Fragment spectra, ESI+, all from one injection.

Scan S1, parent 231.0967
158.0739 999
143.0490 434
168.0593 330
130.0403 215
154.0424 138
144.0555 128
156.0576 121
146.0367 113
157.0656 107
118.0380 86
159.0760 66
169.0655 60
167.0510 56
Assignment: Unassigned. It comes off at 1.9 min.

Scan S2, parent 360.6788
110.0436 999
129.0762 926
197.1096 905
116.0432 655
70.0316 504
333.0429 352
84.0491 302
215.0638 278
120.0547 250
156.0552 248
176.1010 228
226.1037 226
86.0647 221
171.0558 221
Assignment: Low-mass fragments fit 156.0552 C9H6N3+. It comes off at 2.0 min.

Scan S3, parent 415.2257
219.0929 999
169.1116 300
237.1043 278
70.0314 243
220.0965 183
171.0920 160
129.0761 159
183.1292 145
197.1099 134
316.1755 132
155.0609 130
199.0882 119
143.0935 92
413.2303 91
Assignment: Low-mass fragments fit 171.0920 C11H11N2+, 155.0609 C10H7N2+. It comes off at 1.9 min.

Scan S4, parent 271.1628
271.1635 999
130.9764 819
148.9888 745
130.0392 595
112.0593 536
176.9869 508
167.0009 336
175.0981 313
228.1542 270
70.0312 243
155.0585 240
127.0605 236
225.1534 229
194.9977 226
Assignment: Unassigned. It comes off at 2.0 min.

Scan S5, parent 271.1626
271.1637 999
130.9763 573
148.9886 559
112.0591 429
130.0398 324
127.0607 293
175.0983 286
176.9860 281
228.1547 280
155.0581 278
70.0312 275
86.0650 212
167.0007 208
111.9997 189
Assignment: Unknown. It comes off at 2.1 min.

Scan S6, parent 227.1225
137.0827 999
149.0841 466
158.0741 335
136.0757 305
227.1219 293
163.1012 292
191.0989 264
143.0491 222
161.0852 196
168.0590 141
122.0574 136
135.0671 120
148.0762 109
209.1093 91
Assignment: Low-mass fragments fit 136.0757 C8H10NO+. It comes off at 1.9 min.

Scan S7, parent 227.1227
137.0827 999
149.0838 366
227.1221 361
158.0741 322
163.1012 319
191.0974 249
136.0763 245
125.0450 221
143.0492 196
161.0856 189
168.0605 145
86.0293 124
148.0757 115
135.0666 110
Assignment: No confident match or formula. It comes off at 2.0 min.

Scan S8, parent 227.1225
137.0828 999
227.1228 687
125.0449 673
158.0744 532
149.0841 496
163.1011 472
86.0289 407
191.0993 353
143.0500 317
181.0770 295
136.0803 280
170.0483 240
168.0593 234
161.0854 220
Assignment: Not annotated. It comes off at 2.0 min.

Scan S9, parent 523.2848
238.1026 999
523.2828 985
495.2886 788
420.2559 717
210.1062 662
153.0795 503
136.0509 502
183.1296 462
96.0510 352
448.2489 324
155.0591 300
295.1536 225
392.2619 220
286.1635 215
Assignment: Neutral losses: CO to 495.2886. It comes off at 2.0 min.

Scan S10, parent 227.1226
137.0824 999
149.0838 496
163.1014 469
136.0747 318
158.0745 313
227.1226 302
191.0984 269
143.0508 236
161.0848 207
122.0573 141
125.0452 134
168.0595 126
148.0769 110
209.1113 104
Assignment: Neutral losses: H2O to 209.1113. It comes off at 2.0 min.

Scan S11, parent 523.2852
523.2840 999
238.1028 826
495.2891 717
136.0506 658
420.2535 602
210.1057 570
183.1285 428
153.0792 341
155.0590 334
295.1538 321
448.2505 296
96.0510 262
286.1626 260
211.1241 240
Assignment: Neutral losses: CO to 495.2891. It comes off at 2.1 min.

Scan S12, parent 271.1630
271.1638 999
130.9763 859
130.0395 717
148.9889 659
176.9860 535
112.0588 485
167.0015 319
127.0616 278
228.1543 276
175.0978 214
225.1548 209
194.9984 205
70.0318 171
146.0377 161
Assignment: Not annotated. It comes off at 2.0 min.

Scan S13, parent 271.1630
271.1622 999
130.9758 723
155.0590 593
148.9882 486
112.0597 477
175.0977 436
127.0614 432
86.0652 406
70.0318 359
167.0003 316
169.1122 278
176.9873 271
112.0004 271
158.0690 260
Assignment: Not annotated. It comes off at 2.1 min.

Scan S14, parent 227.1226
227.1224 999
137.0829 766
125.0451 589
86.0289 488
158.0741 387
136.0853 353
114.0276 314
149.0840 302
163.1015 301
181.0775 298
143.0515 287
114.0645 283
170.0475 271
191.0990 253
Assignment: Not annotated. It comes off at 2.0 min.

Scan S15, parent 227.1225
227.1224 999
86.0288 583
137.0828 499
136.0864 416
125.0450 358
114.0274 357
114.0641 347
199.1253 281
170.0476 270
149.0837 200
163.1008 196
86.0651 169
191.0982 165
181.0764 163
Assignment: The ion at 114.0641 would be the monomer if this is a proton-bound dimer. It comes off at 2.1 min.

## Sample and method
Species named by the depositors: Skin microbe isolates
Mass spectrometer: impact HD
Preparation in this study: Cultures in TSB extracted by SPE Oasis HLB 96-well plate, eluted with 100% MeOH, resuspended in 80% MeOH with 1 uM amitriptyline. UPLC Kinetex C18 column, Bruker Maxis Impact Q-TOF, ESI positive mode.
Extract: SPE HLB, 100% MeOH elution
Medium: TSB
Setting: human skin isolate
Material: culture extract of skin isolate
Data set: Human Skin Microbiome Isolates
Accession: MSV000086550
